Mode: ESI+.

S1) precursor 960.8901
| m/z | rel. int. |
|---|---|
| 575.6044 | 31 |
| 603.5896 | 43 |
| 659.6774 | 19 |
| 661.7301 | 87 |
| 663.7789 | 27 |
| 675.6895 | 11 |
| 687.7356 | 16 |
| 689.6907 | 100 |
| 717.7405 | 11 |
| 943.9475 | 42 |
Best ion formula, uncertain: C61H118NO6+. RT 73.5 min.

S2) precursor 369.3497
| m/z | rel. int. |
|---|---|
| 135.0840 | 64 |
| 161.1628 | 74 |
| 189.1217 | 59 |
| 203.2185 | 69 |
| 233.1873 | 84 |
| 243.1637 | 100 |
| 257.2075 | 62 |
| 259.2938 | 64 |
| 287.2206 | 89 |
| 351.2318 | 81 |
Ion formula C27H45+; adduct and structure open. A better scan would help confirm this. Much of the strong signal is not assigned to this ion. RT 74.1 min.

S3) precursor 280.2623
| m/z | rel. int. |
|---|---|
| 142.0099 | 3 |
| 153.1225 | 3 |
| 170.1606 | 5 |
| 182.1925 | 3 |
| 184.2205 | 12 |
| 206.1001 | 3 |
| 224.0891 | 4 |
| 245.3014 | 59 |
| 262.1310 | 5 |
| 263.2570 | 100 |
Ion formula C18H34NO+; adduct and structure open. A better scan would help confirm this. Much of the strong signal is not assigned to this ion. RT 74.2 min.

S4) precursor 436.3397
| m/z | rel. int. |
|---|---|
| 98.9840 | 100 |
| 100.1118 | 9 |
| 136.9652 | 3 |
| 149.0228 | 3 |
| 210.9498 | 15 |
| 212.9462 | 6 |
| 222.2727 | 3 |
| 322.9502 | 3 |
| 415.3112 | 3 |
Best ion formula, uncertain: C26H46NO4+. A better scan would help confirm this. Much of the strong signal is not assigned to this ion. RT 74.6 min.

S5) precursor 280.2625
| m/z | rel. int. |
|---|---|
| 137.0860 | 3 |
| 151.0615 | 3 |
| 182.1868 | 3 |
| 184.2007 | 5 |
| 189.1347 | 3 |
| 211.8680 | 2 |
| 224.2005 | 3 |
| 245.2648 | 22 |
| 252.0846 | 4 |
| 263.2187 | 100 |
Ion formula C18H34NO+; adduct and structure open. A better scan would help confirm this. Much of the strong signal is not assigned to this ion. RT 75.3 min.

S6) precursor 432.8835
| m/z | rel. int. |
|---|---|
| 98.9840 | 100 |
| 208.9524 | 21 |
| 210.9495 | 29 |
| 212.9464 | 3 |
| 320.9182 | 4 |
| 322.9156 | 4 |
Likely inorganic or metal-containing ion. (p = 0.80). RT 75.3 min.

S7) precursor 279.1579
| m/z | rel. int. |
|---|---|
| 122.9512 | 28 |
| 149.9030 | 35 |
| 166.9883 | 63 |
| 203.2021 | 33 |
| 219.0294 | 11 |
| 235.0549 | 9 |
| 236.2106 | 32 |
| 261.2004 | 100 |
Ion formula C16H23O4+; adduct and structure open. A better scan would help confirm this. Much of the strong signal is not assigned to this ion. RT 75.5 min.

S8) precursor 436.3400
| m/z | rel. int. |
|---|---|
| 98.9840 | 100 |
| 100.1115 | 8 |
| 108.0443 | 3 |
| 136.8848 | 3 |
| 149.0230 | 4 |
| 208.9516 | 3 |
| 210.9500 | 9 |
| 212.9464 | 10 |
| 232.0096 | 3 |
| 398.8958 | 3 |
Best ion formula, uncertain: C26H46NO4+. A better scan would help confirm this. Much of the strong signal is not assigned to this ion. RT 76.0 min.

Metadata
Sample origin: Mus musculus
Mass spectrometer: LTQ Orbitrap Velos
Run details: time: 1 days; strain: C57BL/6J; treatment: West Nile virus E218A mutant; material: brain cortex; extract: MPLEx chloroform/methanol, lipid phase; method: LC-MS/MS lipidomics, positive mode, C18 150 mm
Data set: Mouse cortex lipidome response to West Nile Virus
